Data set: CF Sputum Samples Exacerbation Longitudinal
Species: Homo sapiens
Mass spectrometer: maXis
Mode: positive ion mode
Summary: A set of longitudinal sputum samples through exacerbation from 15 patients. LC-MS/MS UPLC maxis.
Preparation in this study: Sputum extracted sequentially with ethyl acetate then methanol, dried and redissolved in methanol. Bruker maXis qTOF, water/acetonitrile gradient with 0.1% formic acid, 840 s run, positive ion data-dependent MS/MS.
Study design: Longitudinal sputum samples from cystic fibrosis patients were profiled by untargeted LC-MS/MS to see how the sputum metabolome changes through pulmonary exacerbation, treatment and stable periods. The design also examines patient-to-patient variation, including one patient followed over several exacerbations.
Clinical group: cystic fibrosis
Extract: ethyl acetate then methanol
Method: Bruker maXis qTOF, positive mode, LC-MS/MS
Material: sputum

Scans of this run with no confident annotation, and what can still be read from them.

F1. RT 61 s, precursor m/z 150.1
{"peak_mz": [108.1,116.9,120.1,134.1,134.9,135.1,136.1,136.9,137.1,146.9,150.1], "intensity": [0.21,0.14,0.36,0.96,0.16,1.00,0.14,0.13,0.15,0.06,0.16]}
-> Best ion formula, uncertain: C10H16N+. A better scan would help confirm this.

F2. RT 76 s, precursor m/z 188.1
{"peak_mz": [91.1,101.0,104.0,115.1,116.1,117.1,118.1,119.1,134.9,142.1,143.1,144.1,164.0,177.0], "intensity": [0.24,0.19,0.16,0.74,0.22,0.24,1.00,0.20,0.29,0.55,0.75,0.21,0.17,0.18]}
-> Best ion formula, uncertain: C11H10NO2+.

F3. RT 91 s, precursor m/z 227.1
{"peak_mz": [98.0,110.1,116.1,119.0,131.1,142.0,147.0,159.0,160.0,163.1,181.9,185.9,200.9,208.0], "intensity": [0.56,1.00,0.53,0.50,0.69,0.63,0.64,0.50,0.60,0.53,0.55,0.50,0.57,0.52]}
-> Best ion formula, uncertain: C11H12N2NaO2+. Another ion of the same compound would help confirm this.

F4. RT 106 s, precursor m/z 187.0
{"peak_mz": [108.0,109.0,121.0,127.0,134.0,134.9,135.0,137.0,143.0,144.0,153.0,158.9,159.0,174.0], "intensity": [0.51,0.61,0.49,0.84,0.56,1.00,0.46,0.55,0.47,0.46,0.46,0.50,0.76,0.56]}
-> Reads as inorganic or metal-containing ion.

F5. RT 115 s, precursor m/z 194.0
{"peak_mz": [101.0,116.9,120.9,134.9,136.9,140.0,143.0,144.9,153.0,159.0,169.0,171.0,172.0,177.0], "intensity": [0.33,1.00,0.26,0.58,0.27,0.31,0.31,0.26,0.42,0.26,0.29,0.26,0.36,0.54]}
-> Reads as inorganic or metal-containing ion.

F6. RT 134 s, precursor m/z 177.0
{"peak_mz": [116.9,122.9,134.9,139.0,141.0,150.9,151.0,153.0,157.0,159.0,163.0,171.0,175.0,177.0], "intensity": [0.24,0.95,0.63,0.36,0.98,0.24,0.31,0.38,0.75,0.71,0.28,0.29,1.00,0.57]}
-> Reads as inorganic or metal-containing ion.

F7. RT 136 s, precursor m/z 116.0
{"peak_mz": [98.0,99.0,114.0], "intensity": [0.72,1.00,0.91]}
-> Reads as inorganic or metal-containing ion. A better scan would help confirm this.

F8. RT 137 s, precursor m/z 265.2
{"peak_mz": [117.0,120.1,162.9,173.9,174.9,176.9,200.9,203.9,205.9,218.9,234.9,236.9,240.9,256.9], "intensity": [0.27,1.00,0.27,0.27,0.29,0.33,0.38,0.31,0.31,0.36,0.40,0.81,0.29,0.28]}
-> Best ion formula, uncertain: C14H21N2O3+. A better scan would help confirm this.

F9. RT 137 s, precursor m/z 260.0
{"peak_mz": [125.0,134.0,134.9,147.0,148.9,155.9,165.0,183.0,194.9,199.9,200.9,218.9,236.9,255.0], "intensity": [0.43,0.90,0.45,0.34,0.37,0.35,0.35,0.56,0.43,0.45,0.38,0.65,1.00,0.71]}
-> Reads as inorganic or metal-containing ion.

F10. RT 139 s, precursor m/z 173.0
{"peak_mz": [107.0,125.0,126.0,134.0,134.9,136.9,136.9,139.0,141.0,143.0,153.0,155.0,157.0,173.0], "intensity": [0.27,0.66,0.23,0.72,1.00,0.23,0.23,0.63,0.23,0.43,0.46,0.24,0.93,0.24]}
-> Reads as inorganic or metal-containing ion.

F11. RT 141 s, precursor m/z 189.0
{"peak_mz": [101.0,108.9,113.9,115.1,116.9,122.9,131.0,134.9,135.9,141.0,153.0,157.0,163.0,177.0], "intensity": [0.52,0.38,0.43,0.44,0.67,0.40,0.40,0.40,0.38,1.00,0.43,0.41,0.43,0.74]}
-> Reads as inorganic or metal-containing ion.

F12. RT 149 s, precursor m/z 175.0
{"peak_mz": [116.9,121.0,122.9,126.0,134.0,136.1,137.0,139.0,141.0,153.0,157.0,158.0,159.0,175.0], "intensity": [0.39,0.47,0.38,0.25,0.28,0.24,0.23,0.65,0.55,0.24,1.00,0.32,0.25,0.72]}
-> Reads as inorganic or metal-containing ion.

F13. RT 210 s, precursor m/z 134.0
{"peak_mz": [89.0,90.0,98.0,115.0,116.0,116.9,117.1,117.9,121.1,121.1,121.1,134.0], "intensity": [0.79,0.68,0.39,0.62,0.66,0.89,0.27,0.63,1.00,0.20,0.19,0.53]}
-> Reads as inorganic or metal-containing ion.

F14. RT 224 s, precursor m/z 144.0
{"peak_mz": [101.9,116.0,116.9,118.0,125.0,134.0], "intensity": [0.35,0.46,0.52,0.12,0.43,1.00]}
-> Reads as inorganic or metal-containing ion.

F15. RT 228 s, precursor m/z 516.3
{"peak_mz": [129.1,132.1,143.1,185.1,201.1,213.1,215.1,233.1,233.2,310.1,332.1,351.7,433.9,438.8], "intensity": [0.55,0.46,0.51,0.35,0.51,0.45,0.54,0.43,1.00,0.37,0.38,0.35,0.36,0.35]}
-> C24H46N5O7+; most likely C24H45N5O7 as [M+H]+. No structure assigned. A better scan would help confirm this.
